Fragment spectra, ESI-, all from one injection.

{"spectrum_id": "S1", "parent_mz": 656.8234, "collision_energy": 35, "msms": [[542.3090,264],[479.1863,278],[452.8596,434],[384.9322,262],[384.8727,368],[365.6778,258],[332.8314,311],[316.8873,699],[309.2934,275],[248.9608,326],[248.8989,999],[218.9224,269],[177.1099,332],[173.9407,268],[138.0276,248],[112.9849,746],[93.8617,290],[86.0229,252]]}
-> Likely inorganic or metal-containing ion. Estimated probability 0.65. The spectrum may be mixed. Retention time: 304 s.

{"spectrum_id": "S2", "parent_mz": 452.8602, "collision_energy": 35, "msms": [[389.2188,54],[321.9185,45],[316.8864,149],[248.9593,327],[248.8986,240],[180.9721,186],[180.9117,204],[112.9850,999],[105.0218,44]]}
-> Likely inorganic or metal-containing ion. Estimated probability 0.80. The spectrum may be mixed. Retention time: 304 s.

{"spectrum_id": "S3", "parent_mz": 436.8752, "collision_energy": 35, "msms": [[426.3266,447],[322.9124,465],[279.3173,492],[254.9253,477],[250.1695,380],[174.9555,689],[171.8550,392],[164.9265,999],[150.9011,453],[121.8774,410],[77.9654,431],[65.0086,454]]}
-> Likely inorganic or metal-containing ion. Estimated probability 0.65. Retention time: 304 s.

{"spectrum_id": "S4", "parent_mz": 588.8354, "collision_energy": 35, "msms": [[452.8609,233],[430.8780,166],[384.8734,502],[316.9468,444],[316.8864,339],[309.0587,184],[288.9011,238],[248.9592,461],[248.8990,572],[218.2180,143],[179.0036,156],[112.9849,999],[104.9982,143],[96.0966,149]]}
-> Likely inorganic or metal-containing ion. Estimated probability 0.80. The spectrum may be mixed. Retention time: 305 s.

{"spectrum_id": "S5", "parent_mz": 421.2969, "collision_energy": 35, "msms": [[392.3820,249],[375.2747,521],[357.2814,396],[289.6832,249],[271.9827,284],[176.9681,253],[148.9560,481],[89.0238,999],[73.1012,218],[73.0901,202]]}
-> Precursor loses CH2O2 + H2O to 357.2814. No formula scored well. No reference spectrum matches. Retention time: 305 s.

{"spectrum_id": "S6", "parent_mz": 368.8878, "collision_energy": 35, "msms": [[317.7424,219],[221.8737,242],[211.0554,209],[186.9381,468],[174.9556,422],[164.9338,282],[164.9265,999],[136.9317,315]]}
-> Likely inorganic or metal-containing ion. Estimated probability 0.80. The spectrum may be mixed. Retention time: 305 s.

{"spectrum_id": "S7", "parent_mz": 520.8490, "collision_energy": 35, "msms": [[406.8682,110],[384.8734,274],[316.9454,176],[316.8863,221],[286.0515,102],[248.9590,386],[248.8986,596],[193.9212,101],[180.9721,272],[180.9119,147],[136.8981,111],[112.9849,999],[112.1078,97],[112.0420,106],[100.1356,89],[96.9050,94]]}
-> Likely inorganic or metal-containing ion. Estimated probability 0.80. The spectrum may be mixed. Retention time: 305 s.

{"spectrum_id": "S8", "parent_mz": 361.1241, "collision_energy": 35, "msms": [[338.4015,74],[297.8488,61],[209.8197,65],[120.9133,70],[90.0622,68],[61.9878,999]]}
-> Tentative formulas, best first: C14H21N2O9- (43% of fragment height). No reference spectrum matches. Retention time: 306 s.

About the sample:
Organism or sample type: Homo sapiens
Acquired on: Obitrap ID-X Tribrid
Sample: method: HILIC, negative ESI, metabolomics; decomposition stage: Fresh; material: tibial bone; clinical group: deceased body donor; time: 2-10 days (fresh, pre-placement)
Title: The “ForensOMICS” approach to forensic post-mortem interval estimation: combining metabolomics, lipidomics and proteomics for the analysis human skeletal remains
